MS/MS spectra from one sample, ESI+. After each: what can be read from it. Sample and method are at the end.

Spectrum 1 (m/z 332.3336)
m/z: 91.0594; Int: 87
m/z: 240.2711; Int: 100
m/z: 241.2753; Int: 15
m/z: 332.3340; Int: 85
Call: Benzyl-dimethyl-tetradecylammonium, CCCCCCCCCCCCCC[N+](C)(C)Cc1ccccc1 or a close isomer (C23H42N, [M]+). Retention 7.1 min.

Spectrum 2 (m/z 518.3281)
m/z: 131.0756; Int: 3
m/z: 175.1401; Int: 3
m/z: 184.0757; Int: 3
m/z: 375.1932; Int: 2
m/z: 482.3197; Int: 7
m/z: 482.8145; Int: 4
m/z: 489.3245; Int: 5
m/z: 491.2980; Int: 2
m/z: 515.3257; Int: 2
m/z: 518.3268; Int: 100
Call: Ion formula probably C26H49NO7P+. This scan alone may not settle the call. Retention 7.1 min.

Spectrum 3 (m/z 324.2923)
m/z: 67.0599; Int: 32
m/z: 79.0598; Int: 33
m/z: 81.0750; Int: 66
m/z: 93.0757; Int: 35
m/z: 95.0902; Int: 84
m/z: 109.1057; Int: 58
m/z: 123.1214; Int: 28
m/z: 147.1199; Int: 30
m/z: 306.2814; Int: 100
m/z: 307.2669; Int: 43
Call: Ion formula probably C20H38NO2+. This scan alone may not settle the call. Much of the strong signal is not assigned to this ion. Retention 7.3 min.

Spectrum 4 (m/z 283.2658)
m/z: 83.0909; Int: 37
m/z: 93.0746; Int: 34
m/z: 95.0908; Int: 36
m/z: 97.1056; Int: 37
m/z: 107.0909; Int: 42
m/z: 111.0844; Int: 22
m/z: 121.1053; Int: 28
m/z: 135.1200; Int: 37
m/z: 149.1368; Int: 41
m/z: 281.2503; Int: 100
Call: Ion formula probably C18H35O2+. Much of the strong signal is not assigned to this ion. Retention 7.3 min.

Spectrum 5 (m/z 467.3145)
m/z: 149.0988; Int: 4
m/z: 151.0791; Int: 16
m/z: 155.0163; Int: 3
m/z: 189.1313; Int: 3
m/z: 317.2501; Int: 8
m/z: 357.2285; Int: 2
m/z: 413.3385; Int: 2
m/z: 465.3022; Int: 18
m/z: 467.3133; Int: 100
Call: Ion formula probably C28H44NaO4+. This scan alone may not settle the call. Retention 7.3 min.

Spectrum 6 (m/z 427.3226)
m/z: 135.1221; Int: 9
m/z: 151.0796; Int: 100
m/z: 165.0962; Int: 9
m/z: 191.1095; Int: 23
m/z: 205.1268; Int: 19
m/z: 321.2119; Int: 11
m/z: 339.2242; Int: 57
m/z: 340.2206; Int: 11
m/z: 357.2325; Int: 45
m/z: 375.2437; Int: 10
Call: Ion formula probably C28H43O3+. Much of the strong signal is not assigned to this ion. Retention 7.3 min.

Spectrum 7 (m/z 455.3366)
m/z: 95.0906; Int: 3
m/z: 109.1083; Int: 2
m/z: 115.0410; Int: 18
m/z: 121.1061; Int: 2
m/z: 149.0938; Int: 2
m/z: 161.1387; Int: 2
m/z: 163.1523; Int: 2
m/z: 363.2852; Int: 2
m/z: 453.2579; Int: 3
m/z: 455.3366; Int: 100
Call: C24H48NaO6+; most likely C24H48O6 as [M+Na]+. No structure assigned. Class: Fatty Acyls. This scan alone may not settle the call. (p = 0.93). Retention 7.3 min.
Peak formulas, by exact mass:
m/z 115.0410 C5H7O3+
m/z 149.0938 C8H14NaO+
m/z 455.3366 precursor

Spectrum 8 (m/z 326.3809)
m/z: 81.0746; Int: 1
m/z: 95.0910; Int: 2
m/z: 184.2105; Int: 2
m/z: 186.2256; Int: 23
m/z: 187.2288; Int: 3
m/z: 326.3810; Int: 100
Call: Ion formula probably C22H48N+. This scan alone may not settle the call. Retention 7.4 min.

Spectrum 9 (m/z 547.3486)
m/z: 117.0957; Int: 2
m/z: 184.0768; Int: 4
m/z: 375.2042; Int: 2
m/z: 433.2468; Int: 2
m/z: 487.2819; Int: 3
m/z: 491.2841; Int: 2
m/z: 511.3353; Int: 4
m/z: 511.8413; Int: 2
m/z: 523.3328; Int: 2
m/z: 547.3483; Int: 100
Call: Neutral losses: C4H8 to 491.2841. No formula scored well. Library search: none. Retention 7.4 min.

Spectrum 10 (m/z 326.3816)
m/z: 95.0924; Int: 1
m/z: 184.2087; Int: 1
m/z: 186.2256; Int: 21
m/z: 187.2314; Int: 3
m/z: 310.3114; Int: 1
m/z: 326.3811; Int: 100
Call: Ion formula C22H48N+; adduct and structure open. This scan alone may not settle the call. Retention 7.6 min.

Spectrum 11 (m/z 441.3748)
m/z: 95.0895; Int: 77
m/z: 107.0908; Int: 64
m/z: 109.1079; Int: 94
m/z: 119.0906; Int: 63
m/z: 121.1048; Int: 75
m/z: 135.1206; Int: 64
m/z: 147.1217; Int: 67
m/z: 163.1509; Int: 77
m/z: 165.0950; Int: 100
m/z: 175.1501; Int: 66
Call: Ion formula C30H49O2+; adduct and structure open. This scan alone may not settle the call. Much of the strong signal is not assigned to this ion. Retention 7.6 min.

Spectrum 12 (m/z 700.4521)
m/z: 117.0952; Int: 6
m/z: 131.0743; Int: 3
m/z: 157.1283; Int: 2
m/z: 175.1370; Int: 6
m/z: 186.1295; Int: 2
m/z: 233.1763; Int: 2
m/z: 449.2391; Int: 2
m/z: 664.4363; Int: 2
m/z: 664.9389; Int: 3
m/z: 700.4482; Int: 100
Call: Neutral losses: 2 H2O to 664.4363. No formula scored well. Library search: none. Retention 7.9 min.

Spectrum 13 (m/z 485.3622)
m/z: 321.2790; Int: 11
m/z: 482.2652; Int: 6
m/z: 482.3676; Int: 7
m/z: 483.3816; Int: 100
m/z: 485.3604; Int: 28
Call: Ion formula C29H50NaO4+; adduct and structure open. This ion alone may not settle the call. Much of the strong signal is not assigned to this ion. Retention 8.1 min.

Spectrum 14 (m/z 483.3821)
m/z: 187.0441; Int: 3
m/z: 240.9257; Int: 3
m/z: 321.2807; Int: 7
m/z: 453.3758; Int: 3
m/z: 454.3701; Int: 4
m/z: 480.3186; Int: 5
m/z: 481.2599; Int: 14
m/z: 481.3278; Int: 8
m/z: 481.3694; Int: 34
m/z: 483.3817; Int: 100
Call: Ion formula probably C30H52NaO3+. This scan alone may not settle the call. Retention 8.2 min.

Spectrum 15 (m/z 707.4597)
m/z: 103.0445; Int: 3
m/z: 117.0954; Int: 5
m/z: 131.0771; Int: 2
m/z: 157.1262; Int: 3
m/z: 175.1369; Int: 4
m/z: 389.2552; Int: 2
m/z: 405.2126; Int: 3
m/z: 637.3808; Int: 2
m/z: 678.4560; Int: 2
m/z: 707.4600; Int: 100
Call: Ion formula probably C34H68NaO13+. This scan alone may not settle the call. Retention 8.2 min.

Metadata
Species: Mus musculus
Acquired on: impact
Preparation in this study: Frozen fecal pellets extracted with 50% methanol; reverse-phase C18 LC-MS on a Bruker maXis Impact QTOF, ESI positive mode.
Material: feces
Latitude and longitude as deposited: 32.84 N, 117.26 W
Health: Chagas disease (infected)
Treatment: Trypanosoma cruzi infection (CL+Luc)
Time: day 14 post-infection
Method: LC-MS C18 positive ESI, maXis Impact
Extract: 50% methanol
Infection phase: post
Accession: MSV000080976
